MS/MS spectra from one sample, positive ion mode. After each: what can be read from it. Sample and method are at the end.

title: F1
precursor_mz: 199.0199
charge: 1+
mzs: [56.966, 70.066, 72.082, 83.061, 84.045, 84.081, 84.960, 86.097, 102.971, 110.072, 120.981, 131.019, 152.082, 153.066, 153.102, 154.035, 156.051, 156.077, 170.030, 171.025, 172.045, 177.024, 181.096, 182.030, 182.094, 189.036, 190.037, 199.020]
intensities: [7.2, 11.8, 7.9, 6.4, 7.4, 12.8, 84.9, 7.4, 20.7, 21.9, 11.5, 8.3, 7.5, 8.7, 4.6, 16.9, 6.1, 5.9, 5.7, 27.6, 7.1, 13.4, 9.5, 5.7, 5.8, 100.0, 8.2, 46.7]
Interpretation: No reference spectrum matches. No confident formula. Precursor loses CO to 171.025. RT = 0.3 min

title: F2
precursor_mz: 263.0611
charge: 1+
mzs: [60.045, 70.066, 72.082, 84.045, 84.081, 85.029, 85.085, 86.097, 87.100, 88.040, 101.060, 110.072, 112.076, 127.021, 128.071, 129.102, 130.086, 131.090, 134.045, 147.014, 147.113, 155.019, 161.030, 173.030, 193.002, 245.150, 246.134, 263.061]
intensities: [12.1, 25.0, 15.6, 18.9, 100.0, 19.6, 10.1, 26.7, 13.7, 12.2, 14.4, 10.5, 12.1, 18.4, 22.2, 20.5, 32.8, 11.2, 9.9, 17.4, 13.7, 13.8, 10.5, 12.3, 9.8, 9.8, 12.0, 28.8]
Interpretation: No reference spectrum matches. Ranked ion formulas (unconfirmed): C10H16ClN2O2S+, score 0.13. Small ions: 110.072 C5H8N3+, 84.045 C4H6NO+, 70.066 C4H8N+. Commonly read as 84.045 (glutamate or glutamine fragment), 70.066 (proline immonium), though other structures fit. RT = 0.3 min

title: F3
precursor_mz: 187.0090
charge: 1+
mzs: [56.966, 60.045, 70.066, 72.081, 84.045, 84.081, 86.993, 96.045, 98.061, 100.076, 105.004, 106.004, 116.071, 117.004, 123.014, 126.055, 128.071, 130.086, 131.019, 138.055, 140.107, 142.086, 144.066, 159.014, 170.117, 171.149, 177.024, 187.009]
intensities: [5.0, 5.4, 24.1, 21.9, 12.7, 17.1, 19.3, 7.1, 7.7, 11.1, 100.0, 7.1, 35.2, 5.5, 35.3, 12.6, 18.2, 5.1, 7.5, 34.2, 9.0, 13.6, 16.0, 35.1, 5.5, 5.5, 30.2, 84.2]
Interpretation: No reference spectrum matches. No confident formula. Precursor loses CO to 159.014. RT = 0.4 min

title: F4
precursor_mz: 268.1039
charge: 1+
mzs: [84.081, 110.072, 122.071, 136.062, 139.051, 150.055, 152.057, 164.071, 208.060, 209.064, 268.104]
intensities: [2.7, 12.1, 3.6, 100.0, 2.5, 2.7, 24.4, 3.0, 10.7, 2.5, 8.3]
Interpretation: Likely Adenosine, Nc1ncnc2c1ncn2C1OC(CO)C(O)C1O (C10H13N5O4, [M+H]+). Class: Purine nucleosides. (p = 0.72). RT = 0.4 min.
Chance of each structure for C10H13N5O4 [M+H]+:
0.72 Adenosine, Nc1ncnc2c1ncn2C1OC(CO)C(O)C1O
0.28 other
Assigned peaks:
110.072 C5H8N3+ loss of C5H6N2O4
136.062 C5H6N5+ protonated adenine
152.057 C5H6N5O+ loss of C5H8O3
268.104 C10H14N5O4+ (precursor)

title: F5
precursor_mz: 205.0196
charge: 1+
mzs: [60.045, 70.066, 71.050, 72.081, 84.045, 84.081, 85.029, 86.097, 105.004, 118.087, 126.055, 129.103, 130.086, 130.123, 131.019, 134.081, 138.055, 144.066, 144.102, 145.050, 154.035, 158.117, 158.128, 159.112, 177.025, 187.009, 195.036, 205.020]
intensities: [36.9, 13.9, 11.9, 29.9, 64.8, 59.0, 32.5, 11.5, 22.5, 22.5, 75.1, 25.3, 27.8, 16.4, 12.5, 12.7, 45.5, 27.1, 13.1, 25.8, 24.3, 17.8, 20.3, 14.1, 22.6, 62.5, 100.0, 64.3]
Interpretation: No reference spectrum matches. No confident formula. Precursor loses H2O to 187.009, CO to 177.025, C2H2O3 to 131.019. RT = 0.4 min

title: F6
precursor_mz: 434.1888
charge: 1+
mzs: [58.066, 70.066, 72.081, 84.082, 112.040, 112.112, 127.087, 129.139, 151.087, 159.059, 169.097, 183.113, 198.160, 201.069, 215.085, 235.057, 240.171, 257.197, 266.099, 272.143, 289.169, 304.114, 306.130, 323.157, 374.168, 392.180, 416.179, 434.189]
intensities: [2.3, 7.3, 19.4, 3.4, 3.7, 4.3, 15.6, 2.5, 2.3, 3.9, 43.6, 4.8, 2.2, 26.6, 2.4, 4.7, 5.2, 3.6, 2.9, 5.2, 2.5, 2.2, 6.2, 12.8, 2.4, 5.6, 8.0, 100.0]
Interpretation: Likely formula C17H31N5O4S2 ([M+H]+, ion C17H32N5O4S2+). Class: Carboxylic acids and derivatives. (p = 0.87). RT = 0.4 min.
Assigned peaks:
58.066 C3H8N+
70.066 C4H8N+
72.081 C4H10N+
84.082 C5H10N+
112.040 C5H6NO2+
112.112 C7H14N+
127.087 C6H11N2O+
129.139 C7H17N2+
151.087 C8H11N2O+
159.059 C6H11N2OS+
169.097 C8H13N2O2+
183.113 C9H15N2O2+
198.160 C10H20N3O+
201.069 C8H13N2O2S+
215.085 C9H15N2O2S+
235.057 C8H15N2O2S2+ loss of C9H17N3O2
240.171 C12H22N3O2+ loss of C5H10N2O2S2
257.197 C12H25N4O2+ loss of C5H7NO2S2
272.143 C12H22N3O2S+ loss of C5H10N2O2S
289.169 C12H25N4O2S+ loss of C5H7NO2S
306.130 C12H24N3O2S2+ loss of C5H8N2O2
323.157 C12H27N4O2S2+ loss of C5H5NO2
374.168 C15H28N5O2S2+ loss of C2H4O2
392.180 C15H30N5O3S2+ loss of C2H2O
416.179 C17H30N5O3S2+ loss of H2O
434.189 C17H32N5O4S2+ (precursor)

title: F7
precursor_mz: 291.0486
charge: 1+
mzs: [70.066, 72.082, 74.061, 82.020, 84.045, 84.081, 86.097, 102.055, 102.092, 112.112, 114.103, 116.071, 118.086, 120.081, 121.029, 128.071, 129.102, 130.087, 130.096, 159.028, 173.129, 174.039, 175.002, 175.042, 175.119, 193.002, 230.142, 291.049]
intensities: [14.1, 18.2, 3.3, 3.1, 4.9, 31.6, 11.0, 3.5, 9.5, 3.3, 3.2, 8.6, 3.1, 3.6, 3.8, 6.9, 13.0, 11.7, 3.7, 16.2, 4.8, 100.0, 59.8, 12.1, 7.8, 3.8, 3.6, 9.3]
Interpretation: Likely formula C10H12N4O4 ([M+K]+, ion C10H12KN4O4+). Another ion of the same compound would help confirm this. (p = 0.83). RT = 0.4 min.
Assigned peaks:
70.066 C4H8N+
72.082 C4H10N+
84.045 C4H6NO+
84.081 C5H10N+
116.071 C5H10NO2+ loss of C5H2KN3O2
128.071 C6H10NO2+ loss of C4H2KN3O2
174.039 C4H6N4O4+•
175.002 C5H4KN4O+ loss of C5H8O3
291.049 C10H12KN4O4+ (precursor)

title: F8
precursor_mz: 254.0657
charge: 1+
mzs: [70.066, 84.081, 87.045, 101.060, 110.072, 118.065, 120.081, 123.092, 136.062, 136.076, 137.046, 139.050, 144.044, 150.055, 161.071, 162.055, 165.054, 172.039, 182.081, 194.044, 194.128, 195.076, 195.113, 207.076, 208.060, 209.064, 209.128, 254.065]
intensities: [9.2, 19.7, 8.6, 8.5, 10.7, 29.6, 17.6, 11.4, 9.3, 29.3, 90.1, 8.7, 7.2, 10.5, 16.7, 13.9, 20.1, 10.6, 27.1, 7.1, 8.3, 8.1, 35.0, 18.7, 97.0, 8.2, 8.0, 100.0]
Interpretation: Likely formula C11H11NO6 ([M+H]+, ion C11H12NO6+). (p = 0.83). RT = 0.4 min.
Assigned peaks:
70.066 C4H8N+ loss of C7H4O6
87.045 C4H7O2+ loss of C7H5NO4
101.060 C5H9O2+ loss of C6H3NO4
118.065 C8H8N+ loss of C3H4O6
120.081 C8H10N+ loss of C3H2O6
136.076 C8H10NO+ loss of C3H2O5
144.044 C9H6NO+ loss of C2H6O5
150.055 C8H8NO2+ loss of C3H4O4
162.055 C9H8NO2+ loss of C2H4O4
165.054 C9H9O3+ loss of C2H3NO3
172.039 C10H6NO2+ loss of CH6O4
182.081 C9H12NO3+ loss of C2O3
194.044 C9H8NO4+ loss of C2H4O2
208.060 C10H10NO4+ loss of CH2O2
254.065 C11H12NO6+ (precursor)

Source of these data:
Source: Rattus norvegicus
Acquired on: Q Exactive
Run details: latitude and longitude as deposited: 42.06 N, 87.67 W; time: time point 2; strain: Sprague Dawley; material: feces; treatment: control diet; extract: methanol-water methanol-water (1:1); method: C18 reverse phase, positive mode, Q Exactive
Project: ONR Primary - Stool and Plasma
Repository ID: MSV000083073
